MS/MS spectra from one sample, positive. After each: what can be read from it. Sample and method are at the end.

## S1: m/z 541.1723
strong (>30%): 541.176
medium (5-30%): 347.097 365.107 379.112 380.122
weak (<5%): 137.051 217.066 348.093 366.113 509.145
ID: Precursor loses CH4O to 509.145, C12H20O10 to 217.066. Tentative formulas, best first: C27H30N2O8P+ (score 0.08, explains 93%). Eluted at 0.3 min.

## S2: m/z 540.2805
strong (>30%): 299.200 [C20H27O2+] 317.211 [C20H29O3+] 329.210 [C21H29O3+] 346.238 [C21H32NO3+]
medium (5-30%): 149.131 [C11H17+] 243.168 269.195 328.227 [C21H30NO2+] 347.222 [C21H31O4+] 364.244
ID: Ion formula probably C27H42NO10+. Eluted at 3.7 min.

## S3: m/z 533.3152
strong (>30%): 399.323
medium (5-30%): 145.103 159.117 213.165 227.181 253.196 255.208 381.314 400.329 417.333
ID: Ion formula C27H49O8S+; adduct and structure open. Some main peaks are unassigned, so the spectrum may be mixed. Eluted at 4.7 min.

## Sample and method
Source given for the study: animalia
Instrument: maXis
Preparation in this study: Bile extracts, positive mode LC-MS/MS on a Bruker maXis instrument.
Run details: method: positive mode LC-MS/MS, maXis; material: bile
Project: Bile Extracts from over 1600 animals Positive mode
